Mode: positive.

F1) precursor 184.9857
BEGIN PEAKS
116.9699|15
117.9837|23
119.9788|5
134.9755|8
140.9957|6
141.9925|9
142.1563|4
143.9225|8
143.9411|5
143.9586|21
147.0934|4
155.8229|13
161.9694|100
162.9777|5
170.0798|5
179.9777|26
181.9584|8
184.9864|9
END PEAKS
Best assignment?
Reads as inorganic or metal-containing ion. Retention 864 s.

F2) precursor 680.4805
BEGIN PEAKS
251.0488|7
327.0759|7
383.1425|16 "C22H24O4P+"
384.1404|3
439.2057|31
440.2084|8
495.2650|36 "C30H40O4P+"
496.2685|11
551.3289|42 "C34H48O4P+"
552.3353|15 "C34H49O4P+•"
607.3909|40 "C38H56O4P+ (loss of C4H11N)"
608.3922|14
663.4542|100 "C42H64O4P+ (loss of NH3)"
664.4565|47
665.4639|12
END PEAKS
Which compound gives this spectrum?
[M+NH4]+ of C42H63O4P; best candidate, uncertain: Tris(2,4-di-tert-butylphenyl)phosphate, CC(C)(C)c1ccc(OP(=O)(Oc2ccc(C(C)(C)C)cc2C(C)(C)C)Oc2ccc(C(C)(C)C)cc2C(C)(C)C)c(C(C)(C)C)c1. Retention 860 s.
Ranked candidates for C42H63O4P [M+NH4]+: Tris(2,4-di-tert-butylphenyl)phosphate, CC(C)(C)c1ccc(OP(=O)(Oc2ccc(C(C)(C)C)cc2C(C)(C)C)Oc2ccc(C(C)(C)C)cc2C(C)(C)C)c(C(C)(C)C)c1: 0.63; something else: 0.37

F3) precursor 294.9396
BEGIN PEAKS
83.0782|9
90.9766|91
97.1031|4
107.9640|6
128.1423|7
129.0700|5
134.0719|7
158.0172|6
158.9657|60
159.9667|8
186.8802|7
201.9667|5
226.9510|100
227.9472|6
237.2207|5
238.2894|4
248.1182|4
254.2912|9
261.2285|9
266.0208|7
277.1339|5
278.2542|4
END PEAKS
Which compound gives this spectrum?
Reads as inorganic or metal-containing ion. Retention 863 s.

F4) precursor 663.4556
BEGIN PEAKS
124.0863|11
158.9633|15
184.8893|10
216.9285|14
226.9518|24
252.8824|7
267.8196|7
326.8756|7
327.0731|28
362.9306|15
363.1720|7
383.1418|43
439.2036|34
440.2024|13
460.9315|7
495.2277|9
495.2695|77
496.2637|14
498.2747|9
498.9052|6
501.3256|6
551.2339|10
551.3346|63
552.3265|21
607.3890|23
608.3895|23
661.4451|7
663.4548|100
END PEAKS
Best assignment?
Composition C42H64O4P+; not identified further. Retention 861 s.

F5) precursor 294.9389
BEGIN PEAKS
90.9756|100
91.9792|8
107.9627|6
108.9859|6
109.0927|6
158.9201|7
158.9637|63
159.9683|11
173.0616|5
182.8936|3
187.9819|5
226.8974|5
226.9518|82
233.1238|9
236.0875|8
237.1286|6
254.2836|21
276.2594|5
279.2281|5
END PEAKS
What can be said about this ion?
Reads as inorganic or metal-containing ion. Retention 862 s.

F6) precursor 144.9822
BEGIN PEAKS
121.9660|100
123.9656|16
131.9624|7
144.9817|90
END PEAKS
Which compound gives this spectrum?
Reads as inorganic or metal-containing ion. Retention 857 s.

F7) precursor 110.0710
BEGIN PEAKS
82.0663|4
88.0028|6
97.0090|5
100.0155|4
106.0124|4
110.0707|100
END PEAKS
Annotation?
Tentative composition C5H8N3+. Retention 865 s.

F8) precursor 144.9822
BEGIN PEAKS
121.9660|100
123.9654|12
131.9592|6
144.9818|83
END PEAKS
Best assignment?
Reads as inorganic or metal-containing ion. Retention 858 s.

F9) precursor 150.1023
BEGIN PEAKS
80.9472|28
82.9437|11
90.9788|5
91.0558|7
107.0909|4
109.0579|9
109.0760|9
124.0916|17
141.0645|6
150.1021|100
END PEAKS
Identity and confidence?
Tentative composition C8H12N3+. A better scan would help confirm this. Retention 862 s.

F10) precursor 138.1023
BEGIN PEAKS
79.0552|6 "C6H7+ (loss of CH5N3)"
80.9460|5
96.0629|3
97.0768|14 "C5H9N2+ (loss of C2H3N)"
116.9684|2
119.0637|4
134.9873|4
138.1026|100 "C7H12N3+ precursor"
END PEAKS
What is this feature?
Tentative composition C7H12N3+. Retention 858 s.

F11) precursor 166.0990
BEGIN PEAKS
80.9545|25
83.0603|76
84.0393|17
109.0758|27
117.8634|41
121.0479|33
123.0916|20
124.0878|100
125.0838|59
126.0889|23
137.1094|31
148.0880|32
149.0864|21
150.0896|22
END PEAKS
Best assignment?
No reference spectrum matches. Formula: undetermined. Losses from the precursor: H2O to 148.0880, C2H2O to 124.0878. By mass alone: 123.0916 C7H11N2+, 109.0758 C6H9N2+, 83.0603 C4H7N2+. Retention 860 s.

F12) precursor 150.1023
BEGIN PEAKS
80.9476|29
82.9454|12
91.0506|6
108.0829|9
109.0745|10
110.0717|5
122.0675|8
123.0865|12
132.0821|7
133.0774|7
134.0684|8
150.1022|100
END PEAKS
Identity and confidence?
Tentative composition C8H12N3+. A better scan would help confirm this. Retention 861 s.

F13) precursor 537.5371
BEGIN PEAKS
281.2957|12 "C18H37N2+"
282.2794|100 "C18H36NO+"
283.2813|14
299.3043|19 "C18H39N2O+"
300.3115|3
310.3092|3
537.5386|54 "C34H69N2O2+ precursor"
END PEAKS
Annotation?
[M+H]+ of C34H68N2O2; a weak lead is N-[2-(hexadecanoylamino)ethyl]hexadecanamide, CCCCCCCCCCCCCCCC(=O)NCCNC(=O)CCCCCCCCCCCCCCC or something close to it. Retention 857 s.
Ranked candidates for C34H68N2O2 [M+H]+: N-[2-(hexadecanoylamino)ethyl]hexadecanamide, CCCCCCCCCCCCCCCC(=O)NCCNC(=O)CCCCCCCCCCCCCCC: 0.68; something else: 0.32

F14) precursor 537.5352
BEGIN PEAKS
158.9636|4
213.8389|4
232.0689|3
281.2956|35 "C18H37N2+"
282.2785|100 "C18H36NO+"
283.2862|18
284.2874|7
299.3064|28 "C18H39N2O+"
300.3072|6
381.7990|4
489.7942|5
537.5359|53 "C34H69N2O2+ precursor"
END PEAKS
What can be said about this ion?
[M+H]+ of C34H68N2O2; a weak lead is N-[2-(hexadecanoylamino)ethyl]hexadecanamide, CCCCCCCCCCCCCCCC(=O)NCCNC(=O)CCCCCCCCCCCCCCC or something close to it. A better scan would help confirm this. Retention 859 s.
Ranked candidates for C34H68N2O2 [M+H]+: N-[2-(hexadecanoylamino)ethyl]hexadecanamide, CCCCCCCCCCCCCCCC(=O)NCCNC(=O)CCCCCCCCCCCCCCC: 0.67; something else: 0.33

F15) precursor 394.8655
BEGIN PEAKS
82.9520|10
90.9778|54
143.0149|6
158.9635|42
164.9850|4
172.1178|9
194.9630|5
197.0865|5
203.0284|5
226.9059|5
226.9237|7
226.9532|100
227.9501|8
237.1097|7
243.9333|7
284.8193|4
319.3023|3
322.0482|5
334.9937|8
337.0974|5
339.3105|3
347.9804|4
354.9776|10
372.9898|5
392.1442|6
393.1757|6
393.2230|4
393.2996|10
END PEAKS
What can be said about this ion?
Reads as inorganic or metal-containing ion. Retention 863 s.

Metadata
Sample origin: Citrus sinensis
MS platform: maXis 4G
Preparation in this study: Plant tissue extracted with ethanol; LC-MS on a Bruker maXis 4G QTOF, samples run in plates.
Strain: Hamlin
Hlb disease rating: 3
Material: Leaf
Health: Sick
Genotype: rootstock: Swingle
Dataset: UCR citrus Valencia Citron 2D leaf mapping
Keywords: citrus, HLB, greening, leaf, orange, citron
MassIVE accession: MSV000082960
